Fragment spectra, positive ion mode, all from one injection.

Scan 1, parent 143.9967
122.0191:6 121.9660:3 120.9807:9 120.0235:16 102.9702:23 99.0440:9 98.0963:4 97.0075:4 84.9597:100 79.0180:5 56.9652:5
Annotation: Likely inorganic or metal-containing ion. RT = 149 s

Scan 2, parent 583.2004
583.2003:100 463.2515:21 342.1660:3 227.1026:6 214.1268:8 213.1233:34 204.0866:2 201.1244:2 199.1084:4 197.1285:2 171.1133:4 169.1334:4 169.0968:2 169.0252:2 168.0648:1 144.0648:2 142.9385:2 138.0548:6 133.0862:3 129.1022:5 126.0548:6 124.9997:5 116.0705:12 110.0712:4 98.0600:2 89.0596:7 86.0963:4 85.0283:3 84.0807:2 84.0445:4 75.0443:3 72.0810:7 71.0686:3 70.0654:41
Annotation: Low-mass fragments fit 144.0648 C6H10NO3+, 138.0548 C7H8NO2+, 129.1022 C6H13N2O+, 116.0705 C5H10NO2+, 110.0712 C5H8N3+, 89.0596 C4H9O2+, 86.0963 C5H12N+, 85.0283 C4H5O2+, 84.0807 C5H10N+, 84.0445 C4H6NO+, 75.0443 C3H7O2+, 72.0810 C4H10N+, 70.0654 C4H8N+. Possible markers: 89.0596 (polyethylene glycol unit), 70.0654 (proline immonium). RT = 150 s

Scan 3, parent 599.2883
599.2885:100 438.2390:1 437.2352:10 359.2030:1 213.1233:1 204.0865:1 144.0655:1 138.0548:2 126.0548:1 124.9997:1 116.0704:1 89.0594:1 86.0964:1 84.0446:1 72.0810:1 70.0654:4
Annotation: Neutral losses: C6H10O5 to 437.2352. Low-mass fragments fit 144.0655 C6H10NO3+, 138.0548 C7H8NO2+, 126.0548 C6H8NO2+, 116.0704 C5H10NO2+, 89.0594 C4H9O2+, 86.0964 C5H12N+, 84.0446 C4H6NO+, 72.0810 C4H10N+, 70.0654 C4H8N+. Possible markers: 70.0654 (proline immonium). RT = 150 s

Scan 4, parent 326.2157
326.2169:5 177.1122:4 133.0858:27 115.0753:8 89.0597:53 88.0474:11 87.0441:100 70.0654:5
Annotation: C14H32NO7+; most likely C14H28O7 as [M+NH4]+. No structure assigned. RT = 155 s.
Fragment ions: 326.2169: precursor | 115.0753: C6H11O2+ | 89.0597: C4H9O2+ | 87.0441: C4H7O2+
Possible structures for C14H28O7 [M+NH4]+ (probability): 0.13 CCOCCOCCOCCOCCOCCOC(C)=O | 0.04 CCOC(COCCOCCOCCOC(C)=O)OCC (in silico) | 0.03 21-Crown-7, C1COCCOCCOCCOCCOCCOCCO1 | 0.80 not listed

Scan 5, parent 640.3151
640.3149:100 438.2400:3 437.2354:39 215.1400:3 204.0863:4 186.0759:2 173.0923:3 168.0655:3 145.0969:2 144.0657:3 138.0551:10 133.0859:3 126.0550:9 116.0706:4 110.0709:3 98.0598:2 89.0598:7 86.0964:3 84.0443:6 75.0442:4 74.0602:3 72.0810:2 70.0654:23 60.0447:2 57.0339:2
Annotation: C26H51NNaO15+; most likely C26H51NO15 as [M+Na]+. No structure assigned. This ion alone may not settle the call. RT = 150 s.
Fragment ions: 640.3149: precursor | 437.2354: C18H38NaO10+ | 204.0863: C8H14NO5+ | 186.0759: C8H12NO4+ | 168.0655: C8H10NO3+ | 144.0657: C6H10NO3+ | 138.0551: C7H8NO2+ | 126.0550: C6H8NO2+ | 116.0706: C5H10NO2+ | 98.0598: C5H8NO+ | 89.0598: C4H9O2+ | 86.0964: C5H12N+ | 84.0443: C4H6NO+ | 75.0442: C3H7O2+ | 74.0602: C3H8NO+ | 72.0810: C4H10N+ | 70.0654: C4H8N+ | 60.0447: C2H6NO+ | 57.0339: C3H5O+

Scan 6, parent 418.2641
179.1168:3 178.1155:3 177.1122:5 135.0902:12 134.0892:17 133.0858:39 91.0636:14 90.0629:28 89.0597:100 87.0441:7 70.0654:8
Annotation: C17H40NO10+; most likely C17H36O10 as [M+NH4]+. No structure assigned. RT = 153 s.
Fragment ions: 177.1122: C8H17O4+ | 89.0597: C4H9O2+ | 87.0441: C4H7O2+
Possible structures for C17H36O10 [M+NH4]+ (probability): 0.05 OCCOCCOCCOCCOCCOCC(O)COCCOCCO (in silico) | 0.04 OCCOCCOCCOCCOCCOCCOCCOCCOCO (in silico) | 0.03 COC(O)COCCOCCOCCOCCOCCOCCOCCO | 0.88 not listed

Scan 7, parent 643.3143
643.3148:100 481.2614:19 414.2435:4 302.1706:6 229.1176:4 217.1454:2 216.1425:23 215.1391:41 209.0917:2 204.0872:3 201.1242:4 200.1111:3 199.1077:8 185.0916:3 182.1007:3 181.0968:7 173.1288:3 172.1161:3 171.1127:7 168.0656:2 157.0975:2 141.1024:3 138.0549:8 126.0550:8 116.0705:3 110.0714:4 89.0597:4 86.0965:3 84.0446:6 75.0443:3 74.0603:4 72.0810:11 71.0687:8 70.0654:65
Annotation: Neutral losses: C6H10O5 to 481.2614. Low-mass fragments fit 138.0549 C7H8NO2+, 126.0550 C6H8NO2+, 89.0597 C4H9O2+, 86.0965 C5H12N+, 84.0446 C4H6NO+, 74.0603 C3H8NO+, 72.0810 C4H10N+, 70.0654 C4H8N+. Possible markers: 70.0654 (proline immonium). RT = 153 s

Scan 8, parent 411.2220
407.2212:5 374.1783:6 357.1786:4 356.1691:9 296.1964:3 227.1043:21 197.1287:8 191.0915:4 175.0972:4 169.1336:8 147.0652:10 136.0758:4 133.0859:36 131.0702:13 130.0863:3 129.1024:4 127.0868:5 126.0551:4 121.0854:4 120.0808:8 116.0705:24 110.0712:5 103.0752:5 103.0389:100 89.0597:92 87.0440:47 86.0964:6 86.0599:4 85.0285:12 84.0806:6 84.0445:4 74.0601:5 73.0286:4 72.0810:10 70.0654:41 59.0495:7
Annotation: Low-mass fragments fit 169.1336 C9H17N2O+, 131.0702 C6H11O3+, 120.0808 C8H10N+, 116.0705 C5H10NO2+, 110.0712 C5H8N3+, 103.0389 C4H7O3+, 89.0597 C4H9O2+, 87.0440 C4H7O2+, 86.0964 C5H12N+, 85.0285 C4H5O2+, 84.0806 C5H10N+, 72.0810 C4H10N+, 70.0654 C4H8N+, 59.0495 C3H7O+. Possible markers: 89.0597 (polyethylene glycol unit), 70.0654 (proline immonium). RT = 154 s

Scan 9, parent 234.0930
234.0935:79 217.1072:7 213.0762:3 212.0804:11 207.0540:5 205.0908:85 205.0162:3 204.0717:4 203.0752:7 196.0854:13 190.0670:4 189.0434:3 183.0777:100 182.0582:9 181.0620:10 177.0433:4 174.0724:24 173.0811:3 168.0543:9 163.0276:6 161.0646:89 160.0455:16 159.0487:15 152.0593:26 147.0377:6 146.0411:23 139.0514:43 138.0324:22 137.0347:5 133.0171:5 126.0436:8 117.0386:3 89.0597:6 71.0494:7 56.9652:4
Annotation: Neutral losses: C2H4O2 to 174.0724. Low-mass fragments fit 89.0597 C4H9O2+, 71.0494 C4H7O+. RT = 156 s

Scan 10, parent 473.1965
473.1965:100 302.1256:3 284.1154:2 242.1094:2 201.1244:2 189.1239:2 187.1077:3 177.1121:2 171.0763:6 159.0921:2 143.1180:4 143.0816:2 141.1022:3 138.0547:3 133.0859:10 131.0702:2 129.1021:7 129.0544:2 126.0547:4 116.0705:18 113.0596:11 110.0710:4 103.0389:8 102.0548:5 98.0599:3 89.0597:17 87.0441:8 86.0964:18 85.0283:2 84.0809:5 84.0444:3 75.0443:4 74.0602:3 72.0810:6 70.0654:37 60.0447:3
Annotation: Candidate ion formulas, none certain: C17H33N2O13+ (96% of fragment height). Assuming C17H33N2O13+: fragments: 189.1239 C8H17N2O3+, 187.1077 C8H15N2O3+, 177.1121 C8H17O4+, 171.0763 C7H11N2O3+, 159.0921 C10H11N2+, 143.1180 C7H15N2O+, 143.0816 C6H11N2O2+, 141.1022 C7H13N2O+, 138.0547 C7H8NO2+, 131.0702 C6H11O3+, 129.1021 C6H13N2O+, 129.0544 C6H9O3+, 126.0547 C6H8NO2+, 116.0705 C5H10NO2+, 113.0596 C6H9O2+, 103.0389 C4H7O3+, 102.0548 C4H8NO2+, 98.0599 C5H8NO+, 89.0597 C4H9O2+, 87.0441 C4H7O2+, 86.0964 C5H12N+, 85.0283 C4H5O2+, 84.0809 C5H10N+, 84.0444 C4H6NO+, 75.0443 C3H7O2+, 74.0602 C3H8NO+, 72.0810 C4H10N+, 70.0654 C4H8N+, 60.0447 C2H6NO+. RT = 159 s

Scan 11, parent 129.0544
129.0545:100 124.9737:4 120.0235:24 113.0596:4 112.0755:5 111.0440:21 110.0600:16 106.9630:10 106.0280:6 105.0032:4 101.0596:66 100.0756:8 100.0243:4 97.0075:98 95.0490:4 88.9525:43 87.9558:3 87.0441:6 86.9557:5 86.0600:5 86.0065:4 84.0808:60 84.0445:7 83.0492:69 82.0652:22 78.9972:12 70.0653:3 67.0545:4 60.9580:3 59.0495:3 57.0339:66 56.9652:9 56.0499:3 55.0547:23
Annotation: Neutral losses: H2O to 111.0440, CO to 101.0596, CH2O2 to 83.0492, C2H2O3 to 55.0547. Low-mass fragments fit 111.0440 C6H7O2+, 101.0596 C5H9O2+, 87.0441 C4H7O2+, 84.0445 C4H6NO+, 83.0492 C5H7O+, 57.0339 C3H5O+, 55.0547 C4H7+. RT = 148 s

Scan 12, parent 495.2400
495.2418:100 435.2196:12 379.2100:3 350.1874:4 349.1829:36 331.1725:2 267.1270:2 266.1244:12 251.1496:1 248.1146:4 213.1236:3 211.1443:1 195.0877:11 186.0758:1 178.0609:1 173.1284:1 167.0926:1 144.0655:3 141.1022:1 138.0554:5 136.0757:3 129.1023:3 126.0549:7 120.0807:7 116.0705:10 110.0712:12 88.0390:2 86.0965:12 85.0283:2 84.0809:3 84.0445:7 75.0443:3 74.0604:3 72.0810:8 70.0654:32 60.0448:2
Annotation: Neutral losses: C2H4O2 to 435.2196, C6H10O4 to 349.1829. Low-mass fragments fit 144.0655 C6H10NO3+, 138.0554 C7H8NO2+, 136.0757 C8H10NO+, 129.1023 C6H13N2O+, 126.0549 C6H8NO2+, 120.0807 C8H10N+, 116.0705 C5H10NO2+, 110.0712 C5H8N3+, 88.0390 C3H6NO2+, 86.0965 C5H12N+, 85.0283 C4H5O2+, 84.0809 C5H10N+, 84.0445 C4H6NO+, 75.0443 C3H7O2+, 74.0604 C3H8NO+, 72.0810 C4H10N+, 70.0654 C4H8N+, 60.0448 C2H6NO+. Possible markers: 120.0807 (phenylalanine immonium), 110.0712 (histidine immonium), 86.0965 (leucine or isoleucine immonium). RT = 149 s

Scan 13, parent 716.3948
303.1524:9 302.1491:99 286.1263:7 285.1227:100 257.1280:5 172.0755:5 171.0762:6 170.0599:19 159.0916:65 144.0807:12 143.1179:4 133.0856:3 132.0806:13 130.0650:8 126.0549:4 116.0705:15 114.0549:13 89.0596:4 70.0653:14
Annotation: Low-mass fragments fit 171.0762 C7H11N2O3+, 159.0916 C10H11N2+, 144.0807 C10H10N+, 132.0806 C9H10N+, 130.0650 C9H8N+, 116.0705 C5H10NO2+, 114.0549 C5H8NO2+, 70.0653 C4H8N+. Possible markers: 159.0916 (tryptophan immonium). RT = 155 s

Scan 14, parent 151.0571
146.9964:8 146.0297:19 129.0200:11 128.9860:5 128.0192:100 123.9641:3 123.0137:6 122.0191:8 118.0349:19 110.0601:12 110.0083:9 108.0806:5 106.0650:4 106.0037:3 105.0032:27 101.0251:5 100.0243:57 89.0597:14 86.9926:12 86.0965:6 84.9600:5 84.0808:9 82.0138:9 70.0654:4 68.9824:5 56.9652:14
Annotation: Unassigned. RT = 152 s

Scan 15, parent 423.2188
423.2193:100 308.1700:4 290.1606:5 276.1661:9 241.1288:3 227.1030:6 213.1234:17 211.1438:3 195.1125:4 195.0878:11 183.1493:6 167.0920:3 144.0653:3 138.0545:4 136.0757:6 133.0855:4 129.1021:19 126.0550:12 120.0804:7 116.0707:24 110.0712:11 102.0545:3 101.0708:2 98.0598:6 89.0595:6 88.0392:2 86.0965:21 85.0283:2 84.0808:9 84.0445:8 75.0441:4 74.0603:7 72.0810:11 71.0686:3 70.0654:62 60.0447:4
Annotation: Candidate ion formulas, none certain: C15H31N6O8+ (100% of fragment height). Low-mass fragments fit 136.0757 C8H10NO+, 129.1021 C6H13N2O+, 126.0550 C6H8NO2+, 120.0804 C8H10N+, 116.0707 C5H10NO2+, 110.0712 C5H8N3+, 89.0595 C4H9O2+, 86.0965 C5H12N+, 84.0808 C5H10N+, 84.0445 C4H6NO+, 75.0441 C3H7O2+, 74.0603 C3H8NO+, 72.0810 C4H10N+, 70.0654 C4H8N+, 60.0447 C2H6NO+. Possible markers: 110.0712 (histidine immonium), 86.0965 (leucine or isoleucine immonium), 70.0654 (proline immonium). RT = 153 s

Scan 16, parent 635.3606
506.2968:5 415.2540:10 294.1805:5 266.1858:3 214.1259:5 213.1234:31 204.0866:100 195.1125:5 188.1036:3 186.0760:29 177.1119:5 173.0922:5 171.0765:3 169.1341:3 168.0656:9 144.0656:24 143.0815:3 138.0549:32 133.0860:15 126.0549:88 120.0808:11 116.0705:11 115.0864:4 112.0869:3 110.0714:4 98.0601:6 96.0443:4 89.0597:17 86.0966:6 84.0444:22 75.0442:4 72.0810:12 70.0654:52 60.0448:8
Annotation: C26H55N2O15+; most likely C26H51NO15 as [M+NH4]+. No structure assigned. Likely class: Organooxygen compounds. RT = 153 s.
Fragment ions: 506.2968: C24H44NO10+ loss of C2H11NO5 | 415.2540: C18H39O10+ | 213.1234: C10H17N2O3+ | 204.0866: C8H14NO5+ | 195.1125: C10H15N2O2+ | 186.0760: C8H12NO4+ | 177.1119: C8H17O4+ | 173.0922: C7H13N2O3+ | 168.0656: C8H10NO3+ | 144.0656: C6H10NO3+ | 138.0549: C7H8NO2+ | 126.0549: C6H8NO2+ | 120.0808: C8H10N+ | 116.0705: C5H10NO2+ | 115.0864: C5H11N2O+ | 98.0601: C5H8NO+ | 89.0597: C4H9O2+ | 86.0966: C5H12N+ | 84.0444: C4H6NO+ | 72.0810: C4H10N+ | 70.0654: C4H8N+ | 60.0448: C2H6NO+
Possible structures for C26H51NO15 [M+NH4]+ (probability): 0.17 CC(=O)NC1C(OCCOCCOCCOCCOCCOCCOCCOCCOCCO)OC(CO)C(O)C1O (in silico) | 0.83 not listed

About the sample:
Organism: Homo sapiens
Instrument: Q Exactive
Study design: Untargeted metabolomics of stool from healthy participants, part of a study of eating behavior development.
Run details: extract: ethanol-water (9:1); clinical group: healthy; method: C18 RP-UHPLC, Q Exactive, positive mode; material: stool
Study: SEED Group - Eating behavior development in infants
Keywords: Metabolomics
